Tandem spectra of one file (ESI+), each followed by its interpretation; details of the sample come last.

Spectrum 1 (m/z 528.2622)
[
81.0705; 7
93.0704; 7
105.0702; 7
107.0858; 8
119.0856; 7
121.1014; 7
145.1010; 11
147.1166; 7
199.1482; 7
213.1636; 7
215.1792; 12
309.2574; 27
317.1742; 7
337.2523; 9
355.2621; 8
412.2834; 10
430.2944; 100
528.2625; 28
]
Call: Tentative composition C26H42NO8S+. Observed at 6.6 min.

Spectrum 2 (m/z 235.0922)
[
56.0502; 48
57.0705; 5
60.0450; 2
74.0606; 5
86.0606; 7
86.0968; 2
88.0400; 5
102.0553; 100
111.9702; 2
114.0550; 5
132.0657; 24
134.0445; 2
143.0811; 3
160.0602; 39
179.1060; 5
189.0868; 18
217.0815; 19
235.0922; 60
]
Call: [M+H]+ of C8H14N2O6, probably Ethylenediaminetriacetic acid, O=C(O)CNCCN(CC(=O)O)CC(=O)O. Observed at 6.7 min.
Annotated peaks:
  235.0922 precursor
  189.0868 C7H13N2O4+ (loss of CH2O2)
  160.0602 C6H10NO4+ (*CCN(CC(=O)O)CC(=O)O)
  132.0657 C5H10NO3+
  114.0550 C5H8NO2+
  102.0553 C4H8NO2+ (*CCNCC(=O)O)
  88.0400 C3H6NO2+
  86.0606 C4H8NO+
  74.0606 C3H8NO+
  57.0705 C4H9+
  56.0502 C3H6N+
Ranked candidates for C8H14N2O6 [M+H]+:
  0.71 Ethylenediaminetriacetic acid, O=C(O)CNCCN(CC(=O)O)CC(=O)O
  0.29 other

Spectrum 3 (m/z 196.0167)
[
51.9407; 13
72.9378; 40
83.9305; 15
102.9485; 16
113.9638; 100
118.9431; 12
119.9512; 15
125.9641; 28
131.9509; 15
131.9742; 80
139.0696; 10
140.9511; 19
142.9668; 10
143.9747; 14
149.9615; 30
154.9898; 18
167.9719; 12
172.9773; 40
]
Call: Reads as inorganic or metal-containing ion. Observed at 6.7 min.

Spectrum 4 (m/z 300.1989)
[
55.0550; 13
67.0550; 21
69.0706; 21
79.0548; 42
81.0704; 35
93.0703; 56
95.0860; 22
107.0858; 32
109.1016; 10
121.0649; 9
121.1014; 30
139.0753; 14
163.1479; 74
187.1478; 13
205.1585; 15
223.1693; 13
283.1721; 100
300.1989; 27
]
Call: The ion is C16H30NO2S+. Observed at 6.7 min.
Annotated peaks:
  300.1989 precursor
  223.1693 C14H23O2+ (loss of C2H7NS)
  205.1585 C14H21O+ (loss of C2H9NOS)
  187.1478 C14H19+
  163.1479 C12H19+
  139.0753 C8H11O2+
  121.1014 C9H13+
  121.0649 C8H9O+
  109.1016 C8H13+
  107.0858 C8H11+
  95.0860 C7H11+
  93.0703 C7H9+
  81.0704 C6H9+
  79.0548 C6H7+
  69.0706 C5H9+
  67.0550 C5H7+
  55.0550 C4H7+

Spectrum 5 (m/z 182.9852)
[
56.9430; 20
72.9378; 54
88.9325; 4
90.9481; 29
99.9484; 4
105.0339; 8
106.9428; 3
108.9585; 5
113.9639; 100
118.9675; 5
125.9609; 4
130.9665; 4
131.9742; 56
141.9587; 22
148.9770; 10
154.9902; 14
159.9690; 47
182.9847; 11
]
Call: Reads as inorganic or metal-containing ion. Observed at 6.7 min.

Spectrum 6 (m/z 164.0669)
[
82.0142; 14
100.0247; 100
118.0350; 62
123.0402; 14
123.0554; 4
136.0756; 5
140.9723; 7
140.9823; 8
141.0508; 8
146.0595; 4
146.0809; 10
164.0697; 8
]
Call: Reads as magnesium adduct ion (MgC6H10N3O+). Observed at 6.7 min.

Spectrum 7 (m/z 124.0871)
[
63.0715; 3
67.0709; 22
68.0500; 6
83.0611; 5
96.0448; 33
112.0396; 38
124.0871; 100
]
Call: Tentative composition C6H10N3+. The call may need more than this one scan. Observed at 6.7 min.

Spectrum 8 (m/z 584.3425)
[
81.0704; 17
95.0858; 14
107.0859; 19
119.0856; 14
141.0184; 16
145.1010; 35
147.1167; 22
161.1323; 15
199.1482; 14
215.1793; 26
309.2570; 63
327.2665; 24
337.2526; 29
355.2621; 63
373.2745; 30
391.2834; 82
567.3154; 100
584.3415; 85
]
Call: Likely formula C30H46O10 ([M+NH4]+, ion C30H50NO10+). Observed at 6.7 min.

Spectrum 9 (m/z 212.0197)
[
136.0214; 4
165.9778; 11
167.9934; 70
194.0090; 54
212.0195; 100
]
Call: [M+H]+ of C9H9NOS2, probably 2-(1,3-benzothiazol-2-ylsulfanyl)ethanol, OCCSc1nc2ccccc2s1. Observed at 6.7 min.
Annotated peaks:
  212.0195 precursor
  194.0090 C9H8NS2+ (loss of H2O)
  167.9934 C7H6NS2+ (loss of C2H4O)
  165.9778 C7H4NS2+ (loss of C2H6O)
  136.0214 C7H6NS+ (*c1nc2ccccc2s1)
Ranked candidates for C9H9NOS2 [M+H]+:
  0.79 2-(1,3-benzothiazol-2-ylsulfanyl)ethanol, OCCSc1nc2ccccc2s1
  0.21 other

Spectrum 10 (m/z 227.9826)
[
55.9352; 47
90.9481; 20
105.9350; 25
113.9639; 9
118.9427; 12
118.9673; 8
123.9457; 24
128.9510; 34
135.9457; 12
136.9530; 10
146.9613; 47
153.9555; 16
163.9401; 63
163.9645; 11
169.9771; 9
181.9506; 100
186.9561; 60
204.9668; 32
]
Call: Reads as inorganic or metal-containing ion. Observed at 6.7 min.

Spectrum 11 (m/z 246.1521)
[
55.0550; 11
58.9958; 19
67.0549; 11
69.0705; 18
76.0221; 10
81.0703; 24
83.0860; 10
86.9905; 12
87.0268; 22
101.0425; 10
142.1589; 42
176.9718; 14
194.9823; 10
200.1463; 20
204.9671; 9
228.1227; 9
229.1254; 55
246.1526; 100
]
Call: Tentatively 2-octyl-1,3-thiazolidine-4-carboxylic acid, CCCCCCCCC1NC(C(=O)O)CS1 (C12H23NO2S, [M+H]+). Class: Carboxylic acids and derivatives. Observed at 6.7 min.
Annotated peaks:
  246.1526 precursor
  229.1254 C12H21O2S+ (loss of NH3)
  200.1463 C11H22NS+ (loss of CH2O2)
  142.1589 C9H20N+
  101.0425 C5H9S+
  87.0268 C4H7S+
  86.9905 C3H3OS+
  83.0860 C6H11+
  81.0703 C6H9+
  76.0221 C2H6NS+
  69.0705 C5H9+
  67.0549 C5H7+
  58.9958 C2H3S+
  55.0550 C4H7+
Ranked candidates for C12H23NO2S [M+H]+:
  0.69 2-octyl-1,3-thiazolidine-4-carboxylic acid, CCCCCCCCC1NC(C(=O)O)CS1
  0.31 other

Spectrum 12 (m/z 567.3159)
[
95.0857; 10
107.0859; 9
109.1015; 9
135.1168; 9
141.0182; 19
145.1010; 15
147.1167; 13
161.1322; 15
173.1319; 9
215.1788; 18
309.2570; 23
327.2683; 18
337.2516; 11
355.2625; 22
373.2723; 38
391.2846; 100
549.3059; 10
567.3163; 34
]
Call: Likely formula C30H46O10 ([M+H]+, ion C30H47O10+). Class: Steroids and steroid derivatives. Observed at 6.7 min.
Annotated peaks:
  567.3163 precursor
  549.3059 C30H45O9+ (loss of H2O)
  391.2846 C24H39O4+
  327.2683 C23H35O+
  161.1322 C12H17+
  147.1167 C11H15+
  145.1010 C11H13+
  141.0182 C6H5O4+
  135.1168 C10H15+
  109.1015 C8H13+
  107.0859 C8H11+
  95.0857 C7H11+
Ranked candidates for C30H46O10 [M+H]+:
  0.14 CC(CCC(=O)O)C1CCC2C3CCC4CC(OC(=O)C(O)C(O)C(O)C(O)C=O)CCC4(C)C3CC(=O)C12C (in silico)
  0.04 CC(CCC(=O)O)C1CCC2C3CCC4CC(OC5OC(C(=O)O)C(O)C(O)C5O)CCC4(C)C3CC(=O)C12C (in silico)
  0.82 other

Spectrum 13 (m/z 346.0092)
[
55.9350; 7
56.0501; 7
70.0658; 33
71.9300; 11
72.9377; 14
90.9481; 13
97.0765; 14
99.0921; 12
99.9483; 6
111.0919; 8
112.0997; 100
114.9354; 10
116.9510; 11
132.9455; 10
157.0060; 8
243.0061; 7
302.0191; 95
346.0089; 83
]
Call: Reads as iron adduct ion (FeC10H14N2O8+). Observed at 6.7 min.

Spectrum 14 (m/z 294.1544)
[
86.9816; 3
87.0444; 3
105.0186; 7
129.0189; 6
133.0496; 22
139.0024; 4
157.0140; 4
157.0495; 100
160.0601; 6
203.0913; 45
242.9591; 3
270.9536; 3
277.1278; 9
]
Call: [M+NH4]+ of C12H20O7, probably Triethyl citrate, CCOC(=O)CC(O)(CC(=O)OCC)C(=O)OCC. Class: Carboxylic acids and derivatives. Observed at 6.8 min.
Annotated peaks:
  203.0913 C9H15O5+ (loss of C3H9NO2)
  160.0601 C6H10NO4+
  157.0495 C7H9O4+
  133.0496 C5H9O4+
  129.0189 C5H5O4+
  105.0186 C3H5O4+
Ranked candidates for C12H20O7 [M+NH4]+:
  0.87 Triethyl citrate, CCOC(=O)CC(O)(CC(=O)OCC)C(=O)OCC
  0.13 other

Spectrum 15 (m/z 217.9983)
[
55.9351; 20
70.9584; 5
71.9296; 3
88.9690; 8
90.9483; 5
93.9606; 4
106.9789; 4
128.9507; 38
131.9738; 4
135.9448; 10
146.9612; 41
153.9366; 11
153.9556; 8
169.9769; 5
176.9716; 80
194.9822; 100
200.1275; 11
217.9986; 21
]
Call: Reads as inorganic or metal-containing ion. Observed at 6.8 min.

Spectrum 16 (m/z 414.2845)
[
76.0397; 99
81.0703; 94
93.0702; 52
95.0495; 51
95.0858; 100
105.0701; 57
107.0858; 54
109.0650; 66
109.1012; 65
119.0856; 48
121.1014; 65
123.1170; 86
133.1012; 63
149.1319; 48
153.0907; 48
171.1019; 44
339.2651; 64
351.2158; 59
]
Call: Tentative composition C22H40NO6+. Observed at 6.8 min.
Annotated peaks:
  171.1019 C9H15O3+
  153.0907 C9H13O2+
  149.1319 C11H17+
  133.1012 C10H13+
  123.1170 C9H15+
  121.1014 C9H13+
  119.0856 C9H11+
  109.1012 C8H13+
  109.0650 C7H9O+
  107.0858 C8H11+
  105.0701 C8H9+
  95.0858 C7H11+
  95.0495 C6H7O+
  93.0702 C7H9+
  81.0703 C6H9+
  76.0397 C2H6NO2+

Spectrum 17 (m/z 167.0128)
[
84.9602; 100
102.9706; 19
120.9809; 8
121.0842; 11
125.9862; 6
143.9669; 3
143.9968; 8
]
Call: Reads as inorganic or metal-containing ion. Observed at 6.8 min.

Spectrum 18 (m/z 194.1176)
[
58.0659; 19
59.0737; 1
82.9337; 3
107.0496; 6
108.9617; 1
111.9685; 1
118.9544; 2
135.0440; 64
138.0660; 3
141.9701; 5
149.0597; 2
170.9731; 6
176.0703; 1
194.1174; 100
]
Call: Tentative composition C11H16NO2+. The call may need more than this one scan. Observed at 6.9 min.
Annotated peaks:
  194.1174 precursor
  135.0440 C8H7O2+ (loss of C3H9N)
  107.0496 C7H7O+ (loss of C4H9NO)
  58.0659 C3H8N+
Ranked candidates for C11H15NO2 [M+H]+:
  0.17 Butyl 4-aminobenzoate, CCCCOC(=O)c1ccc(N)cc1
  0.83 other

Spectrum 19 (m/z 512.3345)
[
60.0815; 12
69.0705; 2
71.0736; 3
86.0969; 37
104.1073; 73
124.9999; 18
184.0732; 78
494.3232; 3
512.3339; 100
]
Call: Tentatively the lipid LPC 16:0;O (C24H50NO8P, [M+H]+). Observed at 6.9 min.
Annotated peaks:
  512.3339 precursor
  184.0732 C5H15NO4P+
  124.9999 C2H6O4P+
  104.1073 C5H14NO+
  86.0969 C5H12N+
  60.0815 C3H10N+

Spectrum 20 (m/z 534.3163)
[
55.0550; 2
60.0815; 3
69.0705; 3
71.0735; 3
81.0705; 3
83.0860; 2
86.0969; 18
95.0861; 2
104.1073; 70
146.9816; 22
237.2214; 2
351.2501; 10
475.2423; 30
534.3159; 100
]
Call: Tentatively the lipid LPC 16:0;O (C24H50NO8P, [M+Na]+). Observed at 6.9 min.
Annotated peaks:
  534.3159 precursor
  146.9816 C2H5NaO4P+
  104.1073 C5H14NO+
  86.0969 C5H12N+
  81.0705 C6H9+
  69.0705 C5H9+
  60.0815 C3H10N+

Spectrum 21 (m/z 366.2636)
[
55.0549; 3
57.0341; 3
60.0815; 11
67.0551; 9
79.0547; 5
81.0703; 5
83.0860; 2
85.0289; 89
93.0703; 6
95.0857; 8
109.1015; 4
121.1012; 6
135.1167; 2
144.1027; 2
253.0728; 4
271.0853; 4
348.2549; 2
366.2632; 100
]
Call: Tentatively the lipid CAR 14:3 (C21H35NO4, [M+H]+). Observed at 6.9 min.
Annotated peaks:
  366.2632 precursor
  121.1012 C9H13+
  109.1015 C8H13+
  95.0857 C7H11+
  93.0703 C7H9+
  85.0289 C4H5O2+
  81.0703 C6H9+
  79.0547 C6H7+
  67.0551 C5H7+
  60.0815 C3H10N+

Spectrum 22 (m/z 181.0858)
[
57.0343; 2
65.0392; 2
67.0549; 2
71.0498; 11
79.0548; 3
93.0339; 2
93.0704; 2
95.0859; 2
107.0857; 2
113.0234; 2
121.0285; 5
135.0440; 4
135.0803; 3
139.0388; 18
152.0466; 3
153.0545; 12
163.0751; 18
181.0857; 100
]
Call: Likely formula C10H12O3 ([M+H]+, ion C10H13O3+). Observed at 6.9 min.
Annotated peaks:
  181.0857 precursor
  163.0751 C10H11O2+ (loss of H2O)
  153.0545 C8H9O3+ (loss of C2H4)
  152.0466 C8H8O3+•
  139.0388 C7H7O3+ (loss of C3H6)
  135.0803 C9H11O+ (loss of CH2O2)
  135.0440 C8H7O2+ (loss of C2H6O)
  121.0285 C7H5O2+ (loss of C3H8O)
  113.0234 C5H5O3+ (loss of C5H8)
  107.0857 C8H11+ (loss of C2H2O3)
  95.0859 C7H11+ (loss of C3H2O3)
  93.0704 C7H9+ (loss of C3H4O3)
  93.0339 C6H5O+ (loss of C4H8O2)
  79.0548 C6H7+
  71.0498 C4H7O+
  67.0549 C5H7+
  65.0392 C5H5+
  57.0343 C3H5O+
Ranked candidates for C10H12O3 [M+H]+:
  0.07 1-(2,4-Dihydroxyphenyl)-1-butanone, CCCC(=O)c1ccc(O)cc1O
  0.05 4-hydroxy-6-[(E)-pent-1-enyl]pyran-2-one, CCCC=Cc1cc(O)cc(=O)o1
  0.88 other

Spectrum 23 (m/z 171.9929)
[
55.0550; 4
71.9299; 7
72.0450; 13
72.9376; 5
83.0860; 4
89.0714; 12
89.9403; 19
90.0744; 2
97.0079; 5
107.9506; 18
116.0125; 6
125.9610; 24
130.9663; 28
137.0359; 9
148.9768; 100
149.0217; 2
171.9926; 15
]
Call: Reads as inorganic or metal-containing ion. Observed at 6.9 min.

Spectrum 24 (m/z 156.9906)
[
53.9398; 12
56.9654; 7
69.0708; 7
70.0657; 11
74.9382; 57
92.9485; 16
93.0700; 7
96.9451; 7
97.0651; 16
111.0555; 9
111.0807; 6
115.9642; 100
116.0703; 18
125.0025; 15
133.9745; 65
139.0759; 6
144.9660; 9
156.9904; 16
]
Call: Reads as inorganic or metal-containing ion. Observed at 6.9 min.

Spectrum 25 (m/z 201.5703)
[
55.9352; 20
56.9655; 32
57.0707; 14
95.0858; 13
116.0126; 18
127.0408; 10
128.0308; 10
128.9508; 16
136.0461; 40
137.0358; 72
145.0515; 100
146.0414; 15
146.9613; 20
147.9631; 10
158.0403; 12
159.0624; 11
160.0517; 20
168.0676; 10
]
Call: No annotation. Observed at 6.9 min.

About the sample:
Species: Homo sapiens
Study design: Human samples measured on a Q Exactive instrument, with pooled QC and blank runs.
Run details: method: Q Exactive
Study: data grenoble-08-06-2020-blabla
Accession: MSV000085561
